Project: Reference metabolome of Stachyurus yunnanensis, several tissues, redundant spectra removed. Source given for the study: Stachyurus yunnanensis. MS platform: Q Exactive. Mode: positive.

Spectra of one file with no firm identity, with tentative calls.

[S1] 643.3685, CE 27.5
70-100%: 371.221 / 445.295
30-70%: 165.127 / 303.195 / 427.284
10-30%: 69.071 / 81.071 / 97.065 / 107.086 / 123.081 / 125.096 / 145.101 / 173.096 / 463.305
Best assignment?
[M+H]+ of C33H54O12; a weak lead is CC(C)(O)CCC(O)C(C)(OC1OC(CO)C(O)C(O)C1O)C1CCC2(O)C3=CC(=O)C4CC(O)C(O)CC4(C)C3CCC12C or something close to it. Class: Steroids and steroid derivatives. (p = 0.52).
Annotated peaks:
69.071 = C5H9+
81.071 = C6H9+
97.065 = C6H9O+
107.086 = C8H11+
123.081 = C8H11O+
125.096 = C8H13O+
145.101 = C11H13+
165.127 = C11H17O+
173.096 = C12H13O+
303.195 = C19H27O3+
445.295 = C27H41O5+ (loss of C6H14O7)
463.305 = C27H43O6+ (loss of C6H12O6)
Chance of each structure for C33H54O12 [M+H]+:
CC(C)(CCC(O)C(C)(O)C1CCC2(O)C3=CC(=O)C4CC(O)C(O)CC4(C)C3CCC12C)OC1OC(CO)C(O)C(O)C1O 0.04
CC(C)(O)CCC(O)C(C)(OC1OC(CO)C(O)C(O)C1O)C1CCC2(O)C3=CC(=O)C4CC(O)C(O)CC4(C)C3CCC12C 0.03
CC(C)(O)CCC(OC1OC(CO)C(O)C(O)C1O)C(C)(O)C1CCC2(O)C3=CC(=O)C4CC(O)C(O)CC4(C)C3CCC12C 0.03
none of these 0.90

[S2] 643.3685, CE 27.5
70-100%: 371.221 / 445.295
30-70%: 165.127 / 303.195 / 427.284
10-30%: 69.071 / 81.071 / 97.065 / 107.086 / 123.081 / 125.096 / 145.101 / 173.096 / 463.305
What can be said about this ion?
[M+H]+ of C33H54O12; a weak lead is CC(C)(O)CCC(O)C(C)(OC1OC(CO)C(O)C(O)C1O)C1CCC2(O)C3=CC(=O)C4CC(O)C(O)CC4(C)C3CCC12C or something close to it. Class: Steroids and steroid derivatives. (p = 0.52).
Annotated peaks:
69.071 = C5H9+
81.071 = C6H9+
97.065 = C6H9O+
107.086 = C8H11+
123.081 = C8H11O+
125.096 = C8H13O+
145.101 = C11H13+
165.127 = C11H17O+
173.096 = C12H13O+
303.195 = C19H27O3+
445.295 = C27H41O5+ (loss of C6H14O7)
463.305 = C27H43O6+ (loss of C6H12O6)
Chance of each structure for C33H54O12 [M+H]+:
CC(C)(CCC(O)C(C)(O)C1CCC2(O)C3=CC(=O)C4CC(O)C(O)CC4(C)C3CCC12C)OC1OC(CO)C(O)C(O)C1O 0.04
CC(C)(O)CCC(O)C(C)(OC1OC(CO)C(O)C(O)C1O)C1CCC2(O)C3=CC(=O)C4CC(O)C(O)CC4(C)C3CCC12C 0.03
CC(C)(O)CCC(OC1OC(CO)C(O)C(O)C1O)C(C)(O)C1CCC2(O)C3=CC(=O)C4CC(O)C(O)CC4(C)C3CCC12C 0.03
none of these 0.90

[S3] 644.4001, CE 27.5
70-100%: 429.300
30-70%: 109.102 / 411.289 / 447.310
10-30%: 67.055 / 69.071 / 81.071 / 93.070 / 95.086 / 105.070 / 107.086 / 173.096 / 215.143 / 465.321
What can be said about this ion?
Tentative composition C33H58NO11+. (p = 0.58).
Annotated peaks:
67.055 = C5H7+
69.071 = C5H9+
81.071 = C6H9+
93.070 = C7H9+
95.086 = C7H11+
105.070 = C8H9+
107.086 = C8H11+
109.102 = C8H13+
173.096 = C12H13O+
215.143 = C15H19O+
447.310 = C27H43O5+ (loss of C6H15NO6)
465.321 = C27H45O6+ (loss of C6H13NO5)
